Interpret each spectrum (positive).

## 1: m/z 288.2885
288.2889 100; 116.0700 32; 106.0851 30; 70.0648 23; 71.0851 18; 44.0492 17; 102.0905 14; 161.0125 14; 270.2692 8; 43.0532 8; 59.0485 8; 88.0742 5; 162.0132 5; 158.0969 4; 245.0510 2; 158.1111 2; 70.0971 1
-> Best ion formula, uncertain: C17H38NO2+. (p = 0.79).
Peaks:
- 288.2889: C17H38NO2+ precursor
- 106.0851: C4H12NO2+
- 102.0905: C5H12NO+
- 71.0851: C5H11+
- 70.0648: C4H8N+
- 59.0485: C3H7O+
- 44.0492: C2H6N+
- 43.0532: C3H7+

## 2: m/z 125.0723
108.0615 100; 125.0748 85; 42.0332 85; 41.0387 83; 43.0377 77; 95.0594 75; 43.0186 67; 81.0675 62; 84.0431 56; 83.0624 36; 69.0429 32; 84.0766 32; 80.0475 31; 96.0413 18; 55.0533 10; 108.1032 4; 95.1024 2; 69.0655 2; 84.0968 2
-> Mass differences fit C2H2O to 83.0624. Fragments with one fitting formula: 43.0186 C2H3O+, 42.0332 C2H4N+, 41.0387 C3H5+. No formula scored well. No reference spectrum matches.

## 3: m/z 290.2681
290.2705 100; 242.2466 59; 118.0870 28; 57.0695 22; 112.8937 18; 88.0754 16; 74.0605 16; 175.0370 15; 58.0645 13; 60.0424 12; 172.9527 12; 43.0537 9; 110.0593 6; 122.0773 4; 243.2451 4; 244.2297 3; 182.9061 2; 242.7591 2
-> Ion C16H36NO3+, likely [M+H]+ of C16H35NO3; structure open. (p = 0.86).
Peaks:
- 290.2705: C16H36NO3+ precursor
- 242.2466: C15H32NO+
- 118.0870: C5H12NO2+
- 88.0754: C4H10NO+
- 74.0605: C3H8NO+
- 58.0645: C3H8N+
- 57.0695: C4H9+
- 43.0537: C3H7+
Structure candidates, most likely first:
- 16-hydroxypalmitic acid, O=C(O)CCCCCCCCCCCCCCCO as [M+NH4]+ 4%
- N,N-bis(2-hydroxyethyl)dodecan-1-amine oxide, CCCCCCCCCCCC[N+]([O-])(CCO)CCO as [M+H]+ 3%
- hydroxyhexadecanoate, CCCCCCCCCCCCCCC(O)C(=O)O as [M+NH4]+ 3%
- other 90%

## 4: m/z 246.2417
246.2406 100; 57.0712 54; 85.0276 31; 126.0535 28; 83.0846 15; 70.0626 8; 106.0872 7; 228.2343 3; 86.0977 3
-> No formula scored well. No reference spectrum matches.

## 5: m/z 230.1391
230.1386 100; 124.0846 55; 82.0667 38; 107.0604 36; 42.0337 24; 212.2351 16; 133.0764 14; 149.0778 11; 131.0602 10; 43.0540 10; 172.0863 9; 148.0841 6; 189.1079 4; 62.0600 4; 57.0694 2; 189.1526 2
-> Best ion formula, uncertain: C12H16N5+. The call may need more than this one scan.

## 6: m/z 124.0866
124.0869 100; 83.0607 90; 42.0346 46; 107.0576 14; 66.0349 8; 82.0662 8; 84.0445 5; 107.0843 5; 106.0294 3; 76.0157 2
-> Best ion formula, uncertain: C6H10N3+. The call may need more than this one scan. (p = 0.80).
Peaks:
- 124.0869: C6H10N3+ precursor
- 83.0607: C4H7N2+
- 42.0346: C2H4N+

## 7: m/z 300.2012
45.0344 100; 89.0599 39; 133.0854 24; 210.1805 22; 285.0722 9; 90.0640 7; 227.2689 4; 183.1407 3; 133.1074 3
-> Likely Hexaethylene glycol, OCCOCCOCCOCCOCCOCCO (C12H26O7, [M+NH4]+). (p = 0.88).
Peaks:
- 133.0854: C6H13O3+ (piece *CCOCCOCCO)
- 89.0599: C4H9O2+ (piece *CCOCCO)
- 45.0344: C2H5O+
Structure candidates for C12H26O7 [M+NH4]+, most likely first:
- Hexaethylene glycol, OCCOCCOCCOCCOCCOCCO 88%
- other 12%

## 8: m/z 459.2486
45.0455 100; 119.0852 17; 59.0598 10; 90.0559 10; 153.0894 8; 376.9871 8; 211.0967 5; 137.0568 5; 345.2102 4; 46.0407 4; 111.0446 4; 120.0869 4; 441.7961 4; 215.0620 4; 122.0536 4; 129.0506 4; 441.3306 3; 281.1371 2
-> Fragments with one fitting formula: 119.0852 C9H11+, 90.0559 C3H8NO2+, 59.0598 C2H7N2+. No formula scored well. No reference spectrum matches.

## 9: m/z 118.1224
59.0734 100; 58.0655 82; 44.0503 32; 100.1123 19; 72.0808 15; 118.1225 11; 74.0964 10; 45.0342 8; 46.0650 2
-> Likely N,N-Diethylethanolamine, CCN(CC)CCO (C6H15NO, [M+H]+). Class: Organonitrogen compounds. (p = 0.80).
Peaks:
- 118.1225: C6H16NO+ precursor
- 100.1123: C6H14N+
- 74.0964: C4H12N+
- 72.0808: C4H10N+
- 58.0655: C3H8N+
- 45.0342: C2H5O+
- 44.0503: C2H6N+
Structure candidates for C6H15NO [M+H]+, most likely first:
- N,N-Diethylethanolamine, CCN(CC)CCO 80%
- other 20%

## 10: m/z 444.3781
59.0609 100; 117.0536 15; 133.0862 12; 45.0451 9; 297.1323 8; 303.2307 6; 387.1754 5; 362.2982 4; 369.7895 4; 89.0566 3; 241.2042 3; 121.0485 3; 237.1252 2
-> Fragments with one fitting formula: 133.0862 C6H13O3+, 117.0536 C5H9O3+, 59.0609 C2H7N2+. Tentative formulas, best first: C24H50N3O4+ (67% of fragment height). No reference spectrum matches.

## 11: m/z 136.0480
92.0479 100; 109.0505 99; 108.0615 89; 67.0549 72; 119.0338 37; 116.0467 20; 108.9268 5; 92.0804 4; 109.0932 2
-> Ion formula C4H7N3NaO+; adduct and structure open. Another ion of the same compound would help confirm this.

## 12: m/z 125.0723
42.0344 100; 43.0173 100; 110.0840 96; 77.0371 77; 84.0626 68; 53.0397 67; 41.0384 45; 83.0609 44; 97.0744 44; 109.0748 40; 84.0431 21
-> Mass differences fit C2H2O to 83.0609. Fragments with one fitting formula: 83.0609 C4H7N2+, 43.0173 C2H3O+, 42.0344 C2H4N+, 41.0384 C3H5+. No formula scored well. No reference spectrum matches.

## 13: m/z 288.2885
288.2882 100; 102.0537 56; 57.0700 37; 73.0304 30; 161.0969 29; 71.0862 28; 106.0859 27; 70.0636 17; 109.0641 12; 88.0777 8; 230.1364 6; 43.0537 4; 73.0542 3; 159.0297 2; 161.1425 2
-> Ion formula C17H38NO2+; adduct and structure open.

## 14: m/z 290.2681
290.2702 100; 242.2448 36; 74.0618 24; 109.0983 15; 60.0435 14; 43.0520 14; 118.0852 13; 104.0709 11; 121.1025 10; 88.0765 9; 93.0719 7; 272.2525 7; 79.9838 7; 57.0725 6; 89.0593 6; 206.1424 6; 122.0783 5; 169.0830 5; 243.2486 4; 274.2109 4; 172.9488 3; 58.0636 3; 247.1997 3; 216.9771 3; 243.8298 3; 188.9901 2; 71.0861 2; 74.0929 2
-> Ion formula C16H36NO3+; adduct and structure open.

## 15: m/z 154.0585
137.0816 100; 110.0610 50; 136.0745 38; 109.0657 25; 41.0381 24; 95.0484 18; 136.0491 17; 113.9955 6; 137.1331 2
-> Mass differences fit H2O to 136.0491. No formula scored well. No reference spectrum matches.

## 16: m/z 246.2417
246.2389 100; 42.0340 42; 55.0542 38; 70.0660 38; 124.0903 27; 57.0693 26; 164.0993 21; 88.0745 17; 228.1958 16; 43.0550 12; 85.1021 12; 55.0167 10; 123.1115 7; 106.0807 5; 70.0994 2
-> Tentative formulas, best first: C14H32NO2+ (64% of fragment height). If C14H32NO2+: peaks explained: 88.0745 C4H10NO+, 85.1021 C6H13+, 70.0660 C4H8N+, 57.0693 C4H9+, 55.0542 C4H7+, 55.0167 C3H3O+, 43.0550 C3H7+, 42.0340 C2H4N+. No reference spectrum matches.

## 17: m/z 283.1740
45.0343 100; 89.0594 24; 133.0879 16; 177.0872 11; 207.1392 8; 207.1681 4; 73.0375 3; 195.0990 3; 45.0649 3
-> Tentatively Hexaethylene glycol, OCCOCCOCCOCCOCCOCCO (C12H26O7, [M+H]+). The call may need more than this one scan. (p = 0.57).
Peaks:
- 89.0594: C4H9O2+
- 45.0343: C2H5O+
Structure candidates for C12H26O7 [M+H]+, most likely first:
- Hexaethylene glycol, OCCOCCOCCOCCOCCOCCO 57%
- other 43%

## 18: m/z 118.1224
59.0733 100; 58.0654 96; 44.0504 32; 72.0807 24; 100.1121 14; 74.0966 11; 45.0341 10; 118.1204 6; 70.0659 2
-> Likely N,N-Diethylethanolamine, CCN(CC)CCO (C6H15NO, [M+H]+). Class: Organonitrogen compounds. (p = 0.80).
Peaks:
- 100.1121: C6H14N+
- 74.0966: C4H12N+
- 72.0807: C4H10N+
- 58.0654: C3H8N+
- 45.0341: C2H5O+
- 44.0504: C2H6N+
Structure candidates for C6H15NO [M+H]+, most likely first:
- N,N-Diethylethanolamine, CCN(CC)CCO 80%
- other 20%

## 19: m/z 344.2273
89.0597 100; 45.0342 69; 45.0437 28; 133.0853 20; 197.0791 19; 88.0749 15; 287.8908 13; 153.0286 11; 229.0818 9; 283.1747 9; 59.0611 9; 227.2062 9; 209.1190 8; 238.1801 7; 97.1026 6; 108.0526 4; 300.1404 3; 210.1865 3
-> Fragments with one fitting formula: 89.0597 C4H9O2+, 88.0749 C4H10NO+, 59.0611 C2H7N2+, 45.0342 C2H5O+. Possible markers: 89.0597 (polyethylene glycol unit). No formula scored well. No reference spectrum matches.

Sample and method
Sample origin: Homo sapiens
Instrument: 6545 Q-TOF LC/MS
Study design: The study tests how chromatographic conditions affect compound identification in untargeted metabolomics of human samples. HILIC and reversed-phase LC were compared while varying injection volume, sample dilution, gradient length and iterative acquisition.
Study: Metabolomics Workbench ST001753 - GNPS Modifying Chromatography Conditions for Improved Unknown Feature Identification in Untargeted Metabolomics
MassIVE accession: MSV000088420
